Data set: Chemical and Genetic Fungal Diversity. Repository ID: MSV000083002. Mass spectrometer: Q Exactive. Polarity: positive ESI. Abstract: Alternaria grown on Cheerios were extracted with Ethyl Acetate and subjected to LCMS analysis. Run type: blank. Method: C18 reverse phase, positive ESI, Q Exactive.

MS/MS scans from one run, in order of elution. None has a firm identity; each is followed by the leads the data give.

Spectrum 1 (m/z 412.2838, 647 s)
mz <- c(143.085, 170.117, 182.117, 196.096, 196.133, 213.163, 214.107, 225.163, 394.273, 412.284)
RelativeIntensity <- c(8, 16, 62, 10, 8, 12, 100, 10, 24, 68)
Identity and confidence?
The ion is C26H38NO3+.
Peak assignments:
  143.085 = C11H11+
  170.117 = C9H16NO2+
  182.117 = C10H16NO2+
  196.096 = C10H14NO3+
  196.133 = C11H18NO2+
  213.163 = C16H21+
  225.163 = C17H21+
  394.273 = C26H36NO2+ (H2O lost)
  412.284 = C26H38NO3+ precursor

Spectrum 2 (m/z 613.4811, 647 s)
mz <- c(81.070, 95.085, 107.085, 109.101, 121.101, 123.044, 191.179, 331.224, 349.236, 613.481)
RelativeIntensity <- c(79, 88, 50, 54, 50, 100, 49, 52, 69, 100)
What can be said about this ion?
Ion formula probably C37H66NaO5+. This ion alone may not settle the call.
Peak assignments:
  81.070 = C6H9+
  95.085 = C7H11+
  107.085 = C8H11+
  109.101 = C8H13+
  121.101 = C9H13+
  123.044 = C7H7O2+
  191.179 = C14H23+
  331.224 = C19H32NaO3+
  349.236 = C21H33O4+
  613.481 = C37H66NaO5+ precursor

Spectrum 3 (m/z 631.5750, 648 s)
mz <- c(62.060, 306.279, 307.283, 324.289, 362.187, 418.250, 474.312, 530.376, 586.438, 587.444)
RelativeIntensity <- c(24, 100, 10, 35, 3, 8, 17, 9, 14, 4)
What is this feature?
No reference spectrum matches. Candidate ion formulas, none certain: C40H75N2O3+ 0.19. Low-mass fragments fit 62.060 C2H8NO+.

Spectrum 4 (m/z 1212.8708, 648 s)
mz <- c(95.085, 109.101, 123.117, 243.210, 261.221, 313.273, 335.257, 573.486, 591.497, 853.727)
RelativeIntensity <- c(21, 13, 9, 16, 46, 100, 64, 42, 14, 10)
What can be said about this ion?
Tentatively CCCCCCCCCCCCCCCCCC(=O)OC1C(O)C(CO)OC(OC2OC(CO)C(O)C(O)C2OS(=O)(=O)O)C1OC(=O)C(C)CC(C)CC(C)CC(C)CC(C)CC(C)C(O)CCCCCCCCCCCCCCC or a related isomer (C64H122O17S, [M+NH4]+).
Peak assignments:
  95.085 = C7H11+
  109.101 = C8H13+
  123.117 = C9H15+
  243.210 = C18H27+
  261.221 = C18H29O+
  313.273 = C19H37O3+
  335.257 = C21H35O3+

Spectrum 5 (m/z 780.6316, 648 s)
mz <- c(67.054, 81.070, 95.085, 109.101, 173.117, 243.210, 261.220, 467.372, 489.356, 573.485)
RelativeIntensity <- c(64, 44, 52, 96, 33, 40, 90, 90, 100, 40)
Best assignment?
Ion formula probably C46H86NO8+.
Peak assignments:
  67.054 = C5H7+
  81.070 = C6H9+
  95.085 = C7H11+
  109.101 = C8H13+
  173.117 = C9H17O3+
  243.210 = C18H27+
  261.220 = C18H29O+
  467.372 = C28H51O5+
  573.485 = C37H65O4+

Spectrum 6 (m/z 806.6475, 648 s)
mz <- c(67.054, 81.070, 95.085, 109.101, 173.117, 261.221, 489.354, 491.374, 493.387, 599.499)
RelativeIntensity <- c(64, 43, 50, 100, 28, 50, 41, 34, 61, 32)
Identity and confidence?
Ion formula probably C48H88NO8+.
Peak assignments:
  67.054 = C5H7+
  81.070 = C6H9+
  95.085 = C7H11+
  109.101 = C8H13+
  173.117 = C9H17O3+
  261.221 = C18H29O+
  491.374 = C30H51O5+
  493.387 = C30H53O5+

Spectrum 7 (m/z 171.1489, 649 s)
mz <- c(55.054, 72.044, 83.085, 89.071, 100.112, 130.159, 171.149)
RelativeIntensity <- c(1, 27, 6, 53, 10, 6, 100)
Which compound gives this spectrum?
Tentatively 3-Cyclohexyl-1,1-dimethylurea, CN(C)C(=O)NC1CCCCC1 (C9H18N2O, [M+H]+).
Possible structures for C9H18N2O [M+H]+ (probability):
  3-Cyclohexyl-1,1-dimethylurea, CN(C)C(=O)NC1CCCCC1 (0.53)
  something else (0.47)
Peak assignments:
  72.044 = C3H6NO+ (C6H13N lost)
  83.085 = C6H11+ (C3H8N2O lost)
  89.071 = C3H9N2O+ (C6H10 lost)
  100.112 = C6H14N+ (C3H5NO lost)
  171.149 = C9H19N2O+ precursor

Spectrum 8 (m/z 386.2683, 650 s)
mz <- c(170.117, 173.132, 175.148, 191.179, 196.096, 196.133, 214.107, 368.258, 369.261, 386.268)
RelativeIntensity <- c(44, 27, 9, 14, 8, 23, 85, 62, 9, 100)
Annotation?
Likely formula C24H35NO3 ([M+H]+, ion C24H36NO3+).
Peak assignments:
  170.117 = C9H16NO2+
  173.132 = C13H17+
  175.148 = C13H19+
  191.179 = C14H23+
  196.096 = C10H14NO3+
  196.133 = C11H18NO2+
  368.258 = C24H34NO2+ (H2O lost)
  386.268 = C24H36NO3+ precursor

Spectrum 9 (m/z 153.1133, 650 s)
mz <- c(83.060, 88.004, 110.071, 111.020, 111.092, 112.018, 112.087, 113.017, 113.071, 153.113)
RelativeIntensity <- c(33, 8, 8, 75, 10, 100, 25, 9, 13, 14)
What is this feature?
The ion is C7H13N4+. This scan alone may not settle the call. Much of the strong signal is not assigned to this ion.

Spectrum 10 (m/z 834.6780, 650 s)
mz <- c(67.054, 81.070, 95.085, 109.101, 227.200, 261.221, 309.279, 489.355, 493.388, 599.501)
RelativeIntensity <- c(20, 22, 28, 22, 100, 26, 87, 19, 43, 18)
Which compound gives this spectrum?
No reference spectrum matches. No formula scored well. Low-mass fragments fit 109.101 C8H13+, 95.085 C7H11+, 81.070 C6H9+, 67.054 C5H7+.

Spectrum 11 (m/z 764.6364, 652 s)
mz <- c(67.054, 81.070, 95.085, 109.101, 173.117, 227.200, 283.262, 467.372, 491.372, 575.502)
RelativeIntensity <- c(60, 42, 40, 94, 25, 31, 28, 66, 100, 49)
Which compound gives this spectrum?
Ion formula probably C46H86NO7+.
Peak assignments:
  67.054 = C5H7+
  81.070 = C6H9+
  95.085 = C7H11+
  109.101 = C8H13+
  173.117 = C9H17O3+
  227.200 = C14H27O2+
  283.262 = C18H35O2+
  467.372 = C28H51O5+
  491.372 = C30H51O5+
  575.502 = C37H67O4+

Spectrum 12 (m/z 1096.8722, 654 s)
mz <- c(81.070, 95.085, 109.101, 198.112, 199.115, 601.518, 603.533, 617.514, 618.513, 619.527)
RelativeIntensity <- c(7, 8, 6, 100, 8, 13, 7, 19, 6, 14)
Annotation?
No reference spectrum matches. No formula scored well. Low-mass fragments fit 109.101 C8H13+, 95.085 C7H11+, 81.070 C6H9+.

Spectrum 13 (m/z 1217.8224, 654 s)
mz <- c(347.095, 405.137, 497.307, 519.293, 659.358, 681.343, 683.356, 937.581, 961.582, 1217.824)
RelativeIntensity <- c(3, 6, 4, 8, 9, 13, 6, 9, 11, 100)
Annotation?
Ion formula probably C64H122NaO17S+. This ion alone may not settle the call.

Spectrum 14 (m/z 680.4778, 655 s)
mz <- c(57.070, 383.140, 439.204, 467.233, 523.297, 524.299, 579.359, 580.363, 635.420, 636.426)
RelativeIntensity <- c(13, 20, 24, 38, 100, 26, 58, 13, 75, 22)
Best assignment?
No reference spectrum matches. Candidate ion formulas, none certain: C42H67NO4P+ 0.14. Losses from the precursor: C2H7N to 635.420. Low-mass fragments fit 57.070 C4H9+.

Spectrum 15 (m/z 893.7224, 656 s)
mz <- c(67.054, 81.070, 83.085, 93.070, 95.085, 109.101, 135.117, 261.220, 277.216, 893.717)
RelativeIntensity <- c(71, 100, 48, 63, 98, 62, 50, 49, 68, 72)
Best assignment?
Ion formula probably C55H98NaO7+.
Peak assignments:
  67.054 = C5H7+
  81.070 = C6H9+
  83.085 = C6H11+
  93.070 = C7H9+
  95.085 = C7H11+
  109.101 = C8H13+
  135.117 = C10H15+
  261.220 = C18H29O+
  277.216 = C18H29O2+
  893.717 = C55H98NaO7+ precursor

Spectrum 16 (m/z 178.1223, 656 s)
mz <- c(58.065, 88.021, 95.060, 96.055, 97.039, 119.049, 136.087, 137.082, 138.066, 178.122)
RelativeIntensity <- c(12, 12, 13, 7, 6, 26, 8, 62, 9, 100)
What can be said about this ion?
Ion formula probably C11H16NO+.

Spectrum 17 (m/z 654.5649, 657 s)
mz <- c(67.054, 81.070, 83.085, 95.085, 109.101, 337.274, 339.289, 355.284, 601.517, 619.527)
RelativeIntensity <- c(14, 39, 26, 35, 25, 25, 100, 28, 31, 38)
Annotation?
Ion formula probably C39H76NO6+.
Peak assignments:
  67.054 = C5H7+
  81.070 = C6H9+
  83.085 = C6H11+
  95.085 = C7H11+
  109.101 = C8H13+
  337.274 = C21H37O3+
  339.289 = C21H39O3+
  355.284 = C21H39O4+
  601.517 = C39H69O4+ (2 H2O + NH3 lost)
  619.527 = C39H71O5+ (H2O + NH3 lost)

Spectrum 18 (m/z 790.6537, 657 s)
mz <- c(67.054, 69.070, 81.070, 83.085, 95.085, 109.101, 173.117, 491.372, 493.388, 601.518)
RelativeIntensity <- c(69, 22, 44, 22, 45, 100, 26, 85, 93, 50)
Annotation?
Likely formula C48H84O7 ([M+NH4]+, ion C48H88NO7+). Likely class: Glycerolipids.
Peak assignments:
  67.054 = C5H7+
  69.070 = C5H9+
  81.070 = C6H9+
  83.085 = C6H11+
  95.085 = C7H11+
  109.101 = C8H13+
  173.117 = C9H17O3+
  491.372 = C30H51O5+
  493.388 = C30H53O5+
  601.518 = C39H69O4+

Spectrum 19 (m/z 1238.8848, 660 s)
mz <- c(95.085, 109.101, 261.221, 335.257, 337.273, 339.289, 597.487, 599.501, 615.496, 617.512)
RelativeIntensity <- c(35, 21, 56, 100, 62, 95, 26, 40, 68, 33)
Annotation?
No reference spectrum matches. No formula scored well. Low-mass fragments fit 109.101 C8H13+, 95.085 C7H11+.

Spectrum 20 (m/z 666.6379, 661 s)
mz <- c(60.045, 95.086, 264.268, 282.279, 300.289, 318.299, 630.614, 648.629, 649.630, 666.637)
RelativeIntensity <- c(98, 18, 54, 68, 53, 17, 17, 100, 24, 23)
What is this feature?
A weak lead: Cer 42:1;O3, C42H83NO4, [M+H]+.
Peak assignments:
  60.045 = C2H6NO+
  95.086 = C7H11+
  264.268 = C18H34N+
  282.279 = C18H36NO+
  300.289 = C18H38NO2+
  318.299 = C18H40NO3+
  648.629 = C42H82NO3+ (H2O lost)
  666.637 = C42H84NO4+ precursor

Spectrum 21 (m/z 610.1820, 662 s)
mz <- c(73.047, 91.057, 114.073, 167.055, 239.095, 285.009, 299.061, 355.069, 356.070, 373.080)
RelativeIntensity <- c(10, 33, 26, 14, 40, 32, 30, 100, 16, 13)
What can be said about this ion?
Reads as siloxane background ion.

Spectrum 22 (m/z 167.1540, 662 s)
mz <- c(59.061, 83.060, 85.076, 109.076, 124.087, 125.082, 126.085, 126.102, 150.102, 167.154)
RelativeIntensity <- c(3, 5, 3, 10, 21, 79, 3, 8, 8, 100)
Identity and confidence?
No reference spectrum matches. No formula scored well. Low-mass fragments fit 109.076 C6H9N2+, 83.060 C4H7N2+.

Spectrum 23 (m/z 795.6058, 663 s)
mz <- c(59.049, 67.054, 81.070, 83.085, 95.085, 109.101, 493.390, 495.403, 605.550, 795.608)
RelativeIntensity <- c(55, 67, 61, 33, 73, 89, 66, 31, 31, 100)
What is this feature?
Ion formula probably C48H84NaO7+.
Peak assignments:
  59.049 = C3H7O+
  67.054 = C5H7+
  81.070 = C6H9+
  83.085 = C6H11+
  95.085 = C7H11+
  109.101 = C8H13+
  493.390 = C30H53O5+
  605.550 = C39H73O4+
  795.608 = C48H84NaO7+ precursor

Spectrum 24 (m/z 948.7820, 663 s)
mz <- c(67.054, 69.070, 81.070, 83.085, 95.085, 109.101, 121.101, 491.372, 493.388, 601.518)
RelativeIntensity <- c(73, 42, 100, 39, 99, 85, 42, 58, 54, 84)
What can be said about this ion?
Ion formula probably C57H106NO9+.
Peak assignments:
  67.054 = C5H7+
  69.070 = C5H9+
  81.070 = C6H9+
  83.085 = C6H11+
  95.085 = C7H11+
  109.101 = C8H13+
  121.101 = C9H13+
  491.372 = C30H51O5+
  493.388 = C30H53O5+
  601.518 = C39H69O4+

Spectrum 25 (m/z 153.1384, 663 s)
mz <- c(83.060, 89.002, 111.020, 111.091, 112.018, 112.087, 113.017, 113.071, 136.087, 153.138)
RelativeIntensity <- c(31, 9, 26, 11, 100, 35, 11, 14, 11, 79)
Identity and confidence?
The ion is C9H17N2+. This ion alone may not settle the call. Much of the strong signal is not assigned to this ion.

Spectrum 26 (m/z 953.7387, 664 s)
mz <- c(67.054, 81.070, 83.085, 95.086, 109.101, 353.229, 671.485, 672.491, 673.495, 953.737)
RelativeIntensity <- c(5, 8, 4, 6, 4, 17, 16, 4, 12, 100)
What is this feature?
Ion formula probably C57H102NaO9+.
Peak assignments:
  67.054 = C5H7+
  81.070 = C6H9+
  83.085 = C6H11+
  95.086 = C7H11+
  109.101 = C8H13+
  353.229 = C18H34NaO5+
  672.491 = C39H69NaO7+•
  953.737 = C57H102NaO9+ precursor

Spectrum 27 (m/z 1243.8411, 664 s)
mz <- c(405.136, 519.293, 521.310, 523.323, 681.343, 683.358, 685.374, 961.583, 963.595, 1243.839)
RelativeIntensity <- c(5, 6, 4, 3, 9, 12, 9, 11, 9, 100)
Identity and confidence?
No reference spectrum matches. No formula scored well.

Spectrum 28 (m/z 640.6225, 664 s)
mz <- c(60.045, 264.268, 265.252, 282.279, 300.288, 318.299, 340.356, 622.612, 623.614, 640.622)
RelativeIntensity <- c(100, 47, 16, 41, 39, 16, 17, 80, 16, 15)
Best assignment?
A weak lead: Cer 40:0;O3, C40H81NO4, [M+H]+.
Peak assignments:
  60.045 = C2H6NO+
  264.268 = C18H34N+
  265.252 = C18H33O+
  282.279 = C18H36NO+
  300.288 = C18H38NO2+
  318.299 = C18H40NO3+
  340.356 = C22H46NO+
  622.612 = C40H80NO3+ (H2O lost)
  640.622 = C40H82NO4+ precursor

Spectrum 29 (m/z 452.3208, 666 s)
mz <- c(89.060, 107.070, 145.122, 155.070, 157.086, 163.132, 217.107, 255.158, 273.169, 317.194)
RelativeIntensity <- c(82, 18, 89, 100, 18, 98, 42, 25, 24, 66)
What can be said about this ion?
Likely Bis[2-(2-butoxyethoxy)ethyl] hexandioate, CCCCOCCOCCOC(=O)CCCCC(=O)OCCOCCOCCCC (C22H42O8, [M+NH4]+).
Possible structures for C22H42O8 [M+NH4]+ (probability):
  Bis[2-(2-butoxyethoxy)ethyl] hexandioate, CCCCOCCOCCOC(=O)CCCCC(=O)OCCOCCOCCCC (0.77)
  something else (0.23)
Peak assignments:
  89.060 = C4H9O2+
  107.070 = C4H11O3+
  145.122 = C8H17O2+
  155.070 = C8H11O3+
  157.086 = C8H13O3+
  163.132 = C8H19O3+
  217.107 = C10H17O5+

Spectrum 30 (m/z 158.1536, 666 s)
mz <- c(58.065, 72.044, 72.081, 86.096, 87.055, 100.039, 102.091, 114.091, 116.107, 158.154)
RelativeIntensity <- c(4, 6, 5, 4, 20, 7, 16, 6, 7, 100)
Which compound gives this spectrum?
Likely formula C9H19NO ([M+H]+, ion C9H20NO+).
Peak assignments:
  58.065 = C3H8N+
  72.044 = C3H6NO+ (C6H14 lost)
  72.081 = C4H10N+ (C5H10O lost)
  86.096 = C5H12N+ (C4H8O lost)
  102.091 = C5H12NO+ (C4H8 lost)
  114.091 = C6H12NO+ (C3H8 lost)
  116.107 = C6H14NO+ (C3H6 lost)
  158.154 = C9H20NO+ precursor

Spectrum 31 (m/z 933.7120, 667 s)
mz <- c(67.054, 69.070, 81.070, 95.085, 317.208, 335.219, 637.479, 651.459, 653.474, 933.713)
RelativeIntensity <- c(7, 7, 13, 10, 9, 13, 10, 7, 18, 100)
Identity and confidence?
Ion formula probably C57H98NaO8+.
Peak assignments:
  67.054 = C5H7+
  69.070 = C5H9+
  81.070 = C6H9+
  95.085 = C7H11+
  317.208 = C18H30NaO3+
  335.219 = C18H32NaO4+
  637.479 = C39H66NaO5+
  653.474 = C39H66NaO6+
  933.713 = C57H98NaO8+ precursor

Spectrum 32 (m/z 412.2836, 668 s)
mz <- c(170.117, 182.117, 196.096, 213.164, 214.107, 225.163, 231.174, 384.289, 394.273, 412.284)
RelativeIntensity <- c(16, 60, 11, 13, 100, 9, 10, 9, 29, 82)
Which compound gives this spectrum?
The ion is C26H38NO3+. Likely class: Prenol lipids.
Peak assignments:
  170.117 = C9H16NO2+
  182.117 = C10H16NO2+
  196.096 = C10H14NO3+
  213.164 = C16H21+
  225.163 = C17H21+
  231.174 = C16H23O+
  384.289 = C25H38NO2+ (CO lost)
  394.273 = C26H36NO2+ (H2O lost)
  412.284 = C26H38NO3+ precursor

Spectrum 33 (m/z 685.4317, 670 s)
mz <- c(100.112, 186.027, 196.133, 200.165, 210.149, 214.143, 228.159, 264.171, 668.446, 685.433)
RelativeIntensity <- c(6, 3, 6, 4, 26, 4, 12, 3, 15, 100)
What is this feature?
Ion formula probably C42H63NaO4P+. This ion alone may not settle the call.

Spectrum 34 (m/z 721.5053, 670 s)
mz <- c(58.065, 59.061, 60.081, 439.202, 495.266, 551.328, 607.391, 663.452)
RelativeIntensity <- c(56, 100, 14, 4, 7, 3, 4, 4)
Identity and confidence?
Ion formula probably C44H70N2O4P+. This ion alone may not settle the call.
Peak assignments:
  58.065 = C3H8N+
  59.061 = C2H7N2+
  60.081 = C3H10N+
  495.266 = C30H40O4P+
  607.391 = C38H56O4P+
